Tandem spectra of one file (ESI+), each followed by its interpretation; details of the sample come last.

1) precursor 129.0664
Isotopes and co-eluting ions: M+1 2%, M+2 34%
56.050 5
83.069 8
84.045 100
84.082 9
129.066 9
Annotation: The ion is C5H9N2O2+. Likely class: Carboxylic acids and derivatives. Confidence 1.00. It comes off at 6.4 min.
Assigned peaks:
  56.050: C3H6N+ (C2H3NO2 lost)
  84.045: C4H6NO+ (CH3NO lost)
  129.066: precursor
Candidates, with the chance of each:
  Glutamine, NC(=O)CCC(N)C(=O)O as [M+H-H2O]+, p=30%
  Pyroglutamic acid amide, NC(=O)C1CCC(=O)N1 as [M+H]+, p=6%
  Isoglutamine, NC(=O)C(N)CCC(=O)O as [M+H-H2O]+, p=5%
  none of these, p=59%

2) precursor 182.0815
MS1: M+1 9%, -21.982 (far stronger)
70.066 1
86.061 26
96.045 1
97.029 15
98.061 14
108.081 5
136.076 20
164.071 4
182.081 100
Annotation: Ion C9H12NO3+, likely [M+H]+ of C9H11NO3; structure open. Confidence 0.82. It comes off at 6.3 min.
Assigned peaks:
  70.066: C4H8N+ (C5H4O3 lost)
  86.061: C4H8NO+ (C5H4O2 lost)
  96.045: C5H6NO+ (C4H6O2 lost)
  97.029: C5H5O2+ (C4H7NO lost)
  98.061: C5H8NO+ (C4H4O2 lost)
  108.081: C7H10N+ (C2H2O3 lost)
  136.076: C8H10NO+ (CH2O2 lost)
  164.071: C9H10NO2+ (H2O lost)
  182.081: precursor

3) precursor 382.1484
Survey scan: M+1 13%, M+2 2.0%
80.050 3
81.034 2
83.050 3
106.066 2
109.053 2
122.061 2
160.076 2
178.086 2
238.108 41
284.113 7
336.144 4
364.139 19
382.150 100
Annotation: Ion C18H24NO8+, likely [M+H]+ of C18H23NO8; structure open. Confidence 0.72. It comes off at 4.6 min.
Assigned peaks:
  80.050: C5H6N+
  81.034: C5H5O+
  83.050: C5H7O+
  106.066: C7H8N+
  122.061: C7H8NO+
  160.076: C10H10NO+
  178.086: C10H12NO2+
  238.108: C12H16NO4+ (C6H8O4 lost)
  284.113: C13H18NO6+ (C5H6O2 lost)
  336.144: C17H22NO6+ (CH2O2 lost)
  364.139: C18H22NO7+ (H2O lost)
  382.150: precursor

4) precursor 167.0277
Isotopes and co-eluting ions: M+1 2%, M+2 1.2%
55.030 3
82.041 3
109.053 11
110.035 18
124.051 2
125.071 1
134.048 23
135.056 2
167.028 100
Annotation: Tentative composition C7H7N2OS+. Confidence 0.74. It comes off at 5.8 min.
Assigned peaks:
  55.030: C2H3N2+ (C5H4OS lost)
  109.053: C6H7NO+•
  134.048: C7H6N2O+•
  135.056: C7H7N2O+ (S lost)
  167.028: precursor

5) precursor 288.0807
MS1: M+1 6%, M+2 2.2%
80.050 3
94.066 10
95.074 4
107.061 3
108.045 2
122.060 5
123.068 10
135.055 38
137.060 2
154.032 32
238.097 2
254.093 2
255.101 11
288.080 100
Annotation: Tentatively Cc1c(CSc2nc3ccc(O)cc3[nH]2)[nH]ccc1=O or a related isomer (C14H13N3O2S, [M+H]+). Likely class: Benzimidazoles. Confidence 0.51. It comes off at 5.4 min.
Assigned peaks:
  80.050: C5H6N+
  94.066: C6H8N+ (C8H6N2O2S lost)
  107.061: C6H7N2+ (C8H7NO2S lost)
  108.045: C6H6NO+ (C8H8N2OS lost)
  122.060: C7H8NO+ (C7H6N2OS lost)
  123.068: C7H9NO+•
  135.055: C7H7N2O+ (C7H7NOS lost)
  154.032: C7H8NOS+ (C7H6N2O lost)
  238.097: C14H12N3O+ (H2OS lost)
  254.093: C14H12N3O2+ (H2S lost)
  255.101: C14H13N3O2+•
  288.080: precursor
Candidates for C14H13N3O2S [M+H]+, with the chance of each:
  Cc1c(CSc2nc3ccc(O)cc3[nH]2)[nH]ccc1=O, p=24%
  Cc1c(O)ccnc1CSc1nc2c(O)cccc2[nH]1 (in silico), p=7%
  none of these, p=69%

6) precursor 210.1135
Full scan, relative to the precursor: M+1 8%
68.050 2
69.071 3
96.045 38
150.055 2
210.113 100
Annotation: Tentative composition C11H16NO3+. Confidence 0.58. It comes off at 4.1 min.
Assigned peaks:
  68.050: C4H6N+ (C7H10O3 lost)
  69.071: C5H9+ (C6H7NO3 lost)
  96.045: C5H6NO+ (C6H10O2 lost)
  150.055: C8H8NO2+ (C3H8O lost)
  210.113: precursor
Candidates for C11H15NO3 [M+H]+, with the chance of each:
  6-(4-oxo-1-pyridinyl)hexanoic acid, O=C(O)CCCCCn1ccc(=O)cc1, p=11%
  6-pyridin-3-yloxyhexanoic acid, O=C(O)CCCCCOc1cccnc1, p=5%
  none of these, p=84%

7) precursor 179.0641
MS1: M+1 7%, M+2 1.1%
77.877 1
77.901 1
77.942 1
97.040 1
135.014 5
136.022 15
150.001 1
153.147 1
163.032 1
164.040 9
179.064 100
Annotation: Tentatively N,N-dimethyl-1,3-benzothiazol-2-amine, CN(C)c1nc2ccccc2s1 (C9H10N2S, [M+H]+). Confidence 0.65. It comes off at 3.4 min.
Assigned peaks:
  135.014: C7H5NS+•
  136.022: C7H6NS+ (C2H5N lost)
  163.032: C8H7N2S+ (CH4 lost)
  164.040: C8H8N2S+•
  179.064: precursor
Candidates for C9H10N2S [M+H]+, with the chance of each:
  N,N-dimethyl-1,3-benzothiazol-2-amine, CN(C)c1nc2ccccc2s1, p=65%
  none of these, p=35%

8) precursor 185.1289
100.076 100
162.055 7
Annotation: Ion C9H17N2O2+, likely [M+H]+ of C9H16N2O2; structure open. Confidence 0.86. It comes off at 4.3 min.
Assigned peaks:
  100.076: C5H10NO+ (C4H7NO lost)

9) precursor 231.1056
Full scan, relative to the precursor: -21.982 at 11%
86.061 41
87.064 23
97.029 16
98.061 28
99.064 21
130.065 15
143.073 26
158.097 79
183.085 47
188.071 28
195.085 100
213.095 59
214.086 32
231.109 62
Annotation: The ion is C10H16NO5+. The selected precursor is its M+1 isotope peak. It comes off at 6.5 min.

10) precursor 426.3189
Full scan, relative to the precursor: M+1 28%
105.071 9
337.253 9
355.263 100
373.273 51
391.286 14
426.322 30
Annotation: Tentatively cholic acid, CC(CCC(=O)O)C1CCC2C3C(O)CC4CC(O)CCC4(C)C3CC(O)C12C (C24H40O5, [M+NH4]+). Likely class: Steroids and steroid derivatives. Confidence 0.53. It comes off at 4.4 min.
Assigned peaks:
  105.071: C8H9+
  337.253: C24H33O+ (H11NO4 lost)
  355.263: C24H35O2+ (H9NO3 lost)
  373.273: C24H37O3+ (2 H2O + NH3 lost)
  391.286: C24H39O4+ (H2O + NH3 lost)
  426.322: precursor
Candidates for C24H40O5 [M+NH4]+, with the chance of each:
  cholic acid, CC(CCC(=O)O)C1CCC2C3C(O)CC4CC(O)CCC4(C)C3CC(O)C12C, p=53%
  Muricholic acid, CC(CCC(=O)O)C1CCC2C3C(O)C(O)C4CC(O)CCC4(C)C3CCC12C, p=7%
  none of these, p=40%

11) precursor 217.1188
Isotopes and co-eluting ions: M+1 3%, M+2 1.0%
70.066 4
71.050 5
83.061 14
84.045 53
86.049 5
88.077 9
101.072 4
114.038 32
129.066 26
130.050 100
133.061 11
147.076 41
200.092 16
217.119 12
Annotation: Tentatively butyrylglutamine, CCCC(=O)NC(CCC(N)=O)C(=O)O or a related isomer (C9H16N2O4, [M+H]+). Likely class: Carboxylic acids and derivatives. Confidence 0.58. It comes off at 5.4 min.
Assigned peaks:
  71.050: C4H7O+ (C5H10N2O3 lost)
  83.061: C4H7N2+ (C5H10O4 lost)
  84.045: C4H6NO+ (C5H11NO3 lost)
  88.077: C4H10NO+ (C5H7NO3 lost)
  101.072: C4H9N2O+ (C5H8O3 lost)
  129.066: C5H9N2O2+ (C4H8O2 lost)
  130.050: C5H8NO3+ (C4H9NO lost)
  133.061: C4H9N2O3+ (C5H8O lost)
  147.076: C5H11N2O3+ (C4H6O lost)
  200.092: C9H14NO4+ (NH3 lost)
  217.119: precursor
Candidates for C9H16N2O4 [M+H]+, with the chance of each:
  butyrylglutamine, CCCC(=O)NC(CCC(N)=O)C(=O)O, p=19%
  none of these, p=81%

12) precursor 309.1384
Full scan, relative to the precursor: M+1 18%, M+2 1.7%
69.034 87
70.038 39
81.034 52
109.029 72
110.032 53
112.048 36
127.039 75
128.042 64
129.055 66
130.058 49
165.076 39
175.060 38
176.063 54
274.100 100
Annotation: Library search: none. Formula: undetermined. Losses from the precursor: H2O + NH3 to 274.100. By mass alone: 81.034 C5H5O+, 69.034 C4H5O+. It comes off at 5.8 min.

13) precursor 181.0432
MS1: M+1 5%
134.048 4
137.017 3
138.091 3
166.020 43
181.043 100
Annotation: Ion C8H9N2OS+, likely [M+H]+ of C8H8N2OS; structure open. Confidence 0.85. It comes off at 4.3 min.
Assigned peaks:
  137.017: C6H5N2S+ (C2H4O lost)
  166.020: C7H6N2OS+•
  181.043: precursor
Candidates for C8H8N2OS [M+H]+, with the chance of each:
  5-methoxy-1,3-dihydrobenzimidazole-2-thione, COc1ccc2[nH]c(=S)[nH]c2c1, p=10%
  none of these, p=90%

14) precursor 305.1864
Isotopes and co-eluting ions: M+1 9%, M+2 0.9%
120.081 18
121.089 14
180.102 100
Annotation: The ion is C17H25N2O3+. A better scan would help confirm this. Confidence 0.96. It comes off at 3.4 min.
Assigned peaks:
  120.081: C8H10N+ (C9H15NO3 lost)
  121.089: C8H11N+•
  180.102: C10H14NO2+ (C7H11NO lost)

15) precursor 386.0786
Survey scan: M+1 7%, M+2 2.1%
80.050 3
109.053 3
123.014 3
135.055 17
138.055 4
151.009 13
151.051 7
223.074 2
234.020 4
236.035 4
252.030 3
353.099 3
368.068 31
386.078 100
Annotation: Ion C16H15F3N3O3S+, likely [M+H]+ of C16H14F3N3O3S; structure open. Likely class: Benzimidazoles. Confidence 0.86. It comes off at 3.3 min.
Assigned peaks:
  135.055: C7H7N2O+
  138.055: C7H8NO2+
  151.051: C7H7N2O2+
  223.074: C13H10F3+ (C3H5N3O3S lost)
  368.068: C16H13F3N3O2S+ (H2O lost)
  386.078: precursor
Candidates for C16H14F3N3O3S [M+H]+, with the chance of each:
  Cc1c(OCC(F)(F)F)ccnc1CS(=O)c1nc2ccc(O)cc2[nH]1, p=16%
  OCc1c(OCC(F)(F)F)ccnc1CSc1nc2c(O)cccc2[nH]1 (in silico), p=4%
  none of these, p=80%

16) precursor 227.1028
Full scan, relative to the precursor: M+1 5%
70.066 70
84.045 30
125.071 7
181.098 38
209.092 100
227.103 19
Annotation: Tentatively Cyclo(Pro-Glu), O=C(O)CCC1NC(=O)C2CCCN2C1=O or a related isomer (C10H14N2O4, [M+H]+). Likely class: Carboxylic acids and derivatives. Confidence 0.57. It comes off at 5.8 min.
Assigned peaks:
  70.066: C4H8N+ (C6H7NO4 lost)
  84.045: C4H6NO+ (C6H9NO3 lost)
  125.071: C6H9N2O+ (C4H6O3 lost)
  181.098: C9H13N2O2+ (CH2O2 lost)
  209.092: C10H13N2O3+ (H2O lost)
  227.103: precursor
Candidates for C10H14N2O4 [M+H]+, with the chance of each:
  Cyclo(Pro-Glu), O=C(O)CCC1NC(=O)C2CCCN2C1=O, p=57%
  CC(C(=O)O)N1CC(=O)N2CCCC2C1=O, p=5%
  O=C(O)CCN1CC(=O)N2CCCC2C1=O, p=3%
  none of these, p=35%

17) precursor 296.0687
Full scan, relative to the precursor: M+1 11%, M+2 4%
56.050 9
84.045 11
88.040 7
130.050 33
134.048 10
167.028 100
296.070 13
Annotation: Ion C12H14N3O4S+, likely [M+H]+ of C12H13N3O4S; structure open. Confidence 0.85. It comes off at 6.5 min.
Assigned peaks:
  56.050: C3H6N+
  84.045: C4H6NO+
  88.040: C3H6NO2+
  130.050: C5H8NO3+ (C7H6N2OS lost)
  167.028: C7H7N2OS+ (C5H7NO3 lost)
  296.070: precursor
Candidates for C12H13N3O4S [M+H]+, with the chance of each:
  CC(=O)NC(CSc1nc2ccc(O)cc2[nH]1)C(=O)O, p=16%
  none of these, p=84%

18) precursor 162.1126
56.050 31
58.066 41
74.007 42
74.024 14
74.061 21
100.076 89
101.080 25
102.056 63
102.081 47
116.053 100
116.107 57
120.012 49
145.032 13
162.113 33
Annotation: The ion is C7H16NO3+. Likely class: Carboxylic acids and derivatives. Confidence 0.93. The spectrum may be mixed. It comes off at 6.2 min.
Assigned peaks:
  56.050: C3H6N+ (C4H10O3 lost)
  58.066: C3H8N+ (C4H8O3 lost)
  74.024: C2H4NO2+ (C5H12O lost)
  74.061: C3H8NO+ (C4H8O2 lost)
  100.076: C5H10NO+ (C2H6O2 lost)
  102.056: C4H8NO2+ (C3H8O lost)
  116.107: C6H14NO+ (CH2O2 lost)
  162.113: precursor

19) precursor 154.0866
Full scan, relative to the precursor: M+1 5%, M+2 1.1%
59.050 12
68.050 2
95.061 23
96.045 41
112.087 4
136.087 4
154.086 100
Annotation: The ion is C8H12NO2+. A better scan would help confirm this. Confidence 0.98. It comes off at 6.5 min.
Assigned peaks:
  59.050: C3H7O+ (C5H5NO lost)
  68.050: C4H6N+ (C4H6O2 lost)
  96.045: C5H6NO+ (C3H6O lost)
  154.086: precursor

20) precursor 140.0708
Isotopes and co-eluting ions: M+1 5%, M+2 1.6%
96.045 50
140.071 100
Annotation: The ion is C7H10NO2+. A better scan would help confirm this. Confidence 0.97. It comes off at 7.3 min.
Assigned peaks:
  96.045: C5H6NO+ (C2H4O lost)
  140.071: precursor

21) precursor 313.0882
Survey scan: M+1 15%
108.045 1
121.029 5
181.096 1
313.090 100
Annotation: Ion C12H18NaO8+, likely [M+Na]+ of C12H18O8; structure open. Another ion of the same compound would help confirm this. Confidence 0.82. It comes off at 6.2 min.
Assigned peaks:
  121.029: C7H5O2+ (C5H13NaO6 lost)
  313.090: precursor

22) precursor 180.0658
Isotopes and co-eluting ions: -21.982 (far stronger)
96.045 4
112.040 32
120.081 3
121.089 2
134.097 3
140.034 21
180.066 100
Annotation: Ion C9H10NO3+, likely [M+H]+ of C9H9NO3; structure open. Likely class: Pyridines and derivatives. Confidence 0.78. It comes off at 6.0 min.
Assigned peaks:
  96.045: C5H6NO+ (C4H4O2 lost)
  112.040: C5H6NO2+ (C4H4O lost)
  140.034: C6H6NO3+ (C3H4 lost)
  180.066: precursor

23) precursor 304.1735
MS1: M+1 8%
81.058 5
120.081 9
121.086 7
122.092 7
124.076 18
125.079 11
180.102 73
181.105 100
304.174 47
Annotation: The ion is C17H23N2O3+. The selected precursor is its M+1 isotope peak. It comes off at 3.3 min.

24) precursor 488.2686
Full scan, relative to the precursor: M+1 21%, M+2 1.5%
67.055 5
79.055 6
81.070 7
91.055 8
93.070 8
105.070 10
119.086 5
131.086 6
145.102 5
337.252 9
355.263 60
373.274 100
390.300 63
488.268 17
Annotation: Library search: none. Candidate ion formulas, none certain: C24H44NO5P2+ 0.25. By mass alone: 145.102 C11H13+, 131.086 C10H11+, 105.070 C8H9+, 93.070 C7H9+, 91.055 C7H7+, 81.070 C6H9+, 79.055 C6H7+, 67.055 C5H7+. It comes off at 3.4 min.

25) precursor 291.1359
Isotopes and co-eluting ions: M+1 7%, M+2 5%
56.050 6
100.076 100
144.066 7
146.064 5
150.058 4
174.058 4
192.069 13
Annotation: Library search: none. Candidate ion formulas, none certain: C12H23N2O4S+ 0.33. By mass alone: 144.066 C6H10NO3+, 100.076 C5H10NO+, 56.050 C3H6N+. It comes off at 4.4 min.

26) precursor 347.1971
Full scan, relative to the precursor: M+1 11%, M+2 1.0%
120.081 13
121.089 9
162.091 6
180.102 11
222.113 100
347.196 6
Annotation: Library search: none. Candidate ion formulas, none certain: C19H27N2O4+ 0.74. Top candidate: [M+H]+ of C19H26N2O4. If C19H27N2O4+: fragments: 222.113 C12H16NO3+, 180.102 C10H14NO2+, 162.091 C10H12NO+, 120.081 C8H10N+. It comes off at 3.4 min.

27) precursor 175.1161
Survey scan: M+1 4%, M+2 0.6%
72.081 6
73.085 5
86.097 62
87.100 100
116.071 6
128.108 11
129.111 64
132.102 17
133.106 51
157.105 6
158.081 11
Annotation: The ion is C8H16NO3+. The selected precursor is its M+1 isotope peak. It comes off at 3.7 min.

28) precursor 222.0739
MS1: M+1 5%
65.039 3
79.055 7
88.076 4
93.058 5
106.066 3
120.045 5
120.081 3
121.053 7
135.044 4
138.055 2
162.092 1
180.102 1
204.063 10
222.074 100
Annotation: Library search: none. Candidate ion formulas, none certain: C9H13NNaO4+ 0.47. Losses from the precursor: H2O to 204.063. By mass alone: 120.081 C8H10N+, 106.066 C7H8N+, 88.076 C4H10NO+, 79.055 C6H7+, 65.039 C5H5+. Commonly read as 120.081 (phenylalanine immonium), though other structures fit. It comes off at 3.3 min.

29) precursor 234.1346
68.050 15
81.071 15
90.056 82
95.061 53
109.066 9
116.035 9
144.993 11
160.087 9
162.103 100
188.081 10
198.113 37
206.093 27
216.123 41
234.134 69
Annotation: The ion is C10H20NO5+. A better scan would help confirm this. The spectrum may be mixed. It comes off at 5.2 min.

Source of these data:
Species: Homo sapiens
Instrument: Thermo Q Exactive HF hybrid Orbitrap
Study design: Global polar stool metabolomics in children at high risk of peanut allergy, comparing those who developed peanut allergy with those who stayed tolerant. Stool was sampled in infancy and again in mid-childhood from the same children.
Material: feces
Time: infancy
Clinical group: peanut allergic
This injection: allergic infant: Allergic infant; chromatography: HILIC; SeQuant ZIC-pHILIC (150 x 2.1 mm,5um)
Dataset: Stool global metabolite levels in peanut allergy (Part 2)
